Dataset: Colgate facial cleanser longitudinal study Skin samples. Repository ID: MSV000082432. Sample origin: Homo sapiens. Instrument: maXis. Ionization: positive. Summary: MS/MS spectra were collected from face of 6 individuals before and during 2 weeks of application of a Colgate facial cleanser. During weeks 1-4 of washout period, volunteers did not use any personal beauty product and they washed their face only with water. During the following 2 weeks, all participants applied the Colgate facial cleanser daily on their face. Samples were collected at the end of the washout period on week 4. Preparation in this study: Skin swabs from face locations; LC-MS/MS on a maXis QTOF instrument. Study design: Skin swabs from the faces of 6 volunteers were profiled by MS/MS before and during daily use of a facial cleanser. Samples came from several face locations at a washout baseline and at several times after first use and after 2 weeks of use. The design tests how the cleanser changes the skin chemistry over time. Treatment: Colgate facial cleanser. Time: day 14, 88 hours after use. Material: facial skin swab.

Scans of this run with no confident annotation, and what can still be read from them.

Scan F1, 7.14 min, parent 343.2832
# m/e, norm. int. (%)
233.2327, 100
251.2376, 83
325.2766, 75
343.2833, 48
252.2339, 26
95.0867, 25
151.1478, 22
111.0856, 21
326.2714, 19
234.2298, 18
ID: Ion formula probably C20H39O4+.

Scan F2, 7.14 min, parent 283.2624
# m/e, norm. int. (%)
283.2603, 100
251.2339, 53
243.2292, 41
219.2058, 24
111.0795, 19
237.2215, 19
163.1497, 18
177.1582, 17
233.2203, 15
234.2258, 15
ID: Composition C18H35O2+; not identified further. Some main peaks are unassigned, so the spectrum may be mixed.

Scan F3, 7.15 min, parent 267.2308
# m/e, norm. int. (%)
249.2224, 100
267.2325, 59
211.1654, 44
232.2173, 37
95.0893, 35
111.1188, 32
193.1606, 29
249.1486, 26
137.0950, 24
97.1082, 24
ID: C17H31O2+; most likely C17H30O2 as [M+H]+. No structure assigned.

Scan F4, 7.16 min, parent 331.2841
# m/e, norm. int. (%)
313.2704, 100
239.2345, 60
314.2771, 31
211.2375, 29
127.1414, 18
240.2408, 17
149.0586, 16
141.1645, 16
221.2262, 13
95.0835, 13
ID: C19H39O4+; most likely C19H38O4 as [M+H]+. No structure assigned.

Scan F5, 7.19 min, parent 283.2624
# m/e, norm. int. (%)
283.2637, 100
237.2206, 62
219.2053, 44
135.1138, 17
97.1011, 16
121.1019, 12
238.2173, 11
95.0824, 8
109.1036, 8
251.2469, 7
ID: Likely the lipid FA 16:1 ethyl ester (C18H34O2, [M+H]+).

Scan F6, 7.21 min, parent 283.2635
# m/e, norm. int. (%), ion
283.2620, 100, C18H35O2+ precursor
237.2208, 61, C16H29O+
219.2108, 39, C16H27+
243.2294, 39, 
261.2393, 16, 
135.1137, 14, 
97.0647, 13, C6H9O+
125.1330, 13, C9H17+
251.2359, 13, C17H31O+
167.1440, 11, C11H19O+
ID: Likely the lipid FA 16:1 ethyl ester (C18H34O2, [M+H]+). A better scan would help confirm this.

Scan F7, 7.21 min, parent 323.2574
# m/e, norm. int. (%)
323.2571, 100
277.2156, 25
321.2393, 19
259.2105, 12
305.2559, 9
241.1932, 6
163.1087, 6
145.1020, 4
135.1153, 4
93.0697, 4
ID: Composition C20H35O3+; not identified further.

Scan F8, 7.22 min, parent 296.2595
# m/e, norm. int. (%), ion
255.2298, 100, C16H31O2+
237.2211, 71, C16H29O+
219.2104, 43, C16H27+
238.2238, 20, 
256.2338, 15, 
149.1315, 13, C11H17+
135.1150, 12, 
231.2101, 11, C17H27+
245.2236, 10, 
163.1469, 9, C12H19+
ID: Ion formula probably C18H34NO2+. A better scan would help confirm this.

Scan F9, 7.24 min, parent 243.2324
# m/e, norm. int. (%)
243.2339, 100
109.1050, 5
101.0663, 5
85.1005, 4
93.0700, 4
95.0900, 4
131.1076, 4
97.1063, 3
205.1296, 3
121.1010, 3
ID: Fragments with one fitting formula: 131.1076 C7H15O2+, 85.1005 C6H13+.

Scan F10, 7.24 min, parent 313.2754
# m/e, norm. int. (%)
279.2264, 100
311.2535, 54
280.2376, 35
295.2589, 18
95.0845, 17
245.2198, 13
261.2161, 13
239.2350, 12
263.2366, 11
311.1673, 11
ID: No annotation.

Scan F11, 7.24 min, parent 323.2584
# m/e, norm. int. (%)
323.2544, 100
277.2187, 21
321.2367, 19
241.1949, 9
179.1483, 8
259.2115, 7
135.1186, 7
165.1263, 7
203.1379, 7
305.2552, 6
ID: No annotation.

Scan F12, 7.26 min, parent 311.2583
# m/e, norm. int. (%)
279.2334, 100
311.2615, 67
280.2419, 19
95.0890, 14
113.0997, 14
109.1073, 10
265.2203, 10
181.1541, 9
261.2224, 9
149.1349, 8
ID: Tentative formulas, best first: C19H35O3+ 0.16. Losses from the precursor: CH4O to 279.2334.

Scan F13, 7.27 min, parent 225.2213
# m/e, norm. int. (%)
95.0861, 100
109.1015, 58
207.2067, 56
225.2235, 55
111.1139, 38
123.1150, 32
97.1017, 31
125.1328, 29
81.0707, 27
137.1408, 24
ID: Fragments with one fitting formula: 125.1328 C9H17+, 109.1015 C8H13+, 97.1017 C7H13+, 95.0861 C7H11+, 81.0707 C6H9+.

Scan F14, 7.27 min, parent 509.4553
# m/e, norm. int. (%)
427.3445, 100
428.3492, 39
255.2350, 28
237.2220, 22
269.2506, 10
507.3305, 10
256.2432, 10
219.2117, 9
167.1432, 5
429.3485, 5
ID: Ion formula probably C32H61O4+. A better scan would help confirm this. Some main peaks are unassigned, so the spectrum may be mixed.

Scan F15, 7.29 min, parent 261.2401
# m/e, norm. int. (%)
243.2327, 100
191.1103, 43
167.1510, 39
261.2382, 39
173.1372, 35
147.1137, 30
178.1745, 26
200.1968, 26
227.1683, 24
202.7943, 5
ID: Ion formula probably C15H33O3+. A better scan would help confirm this.
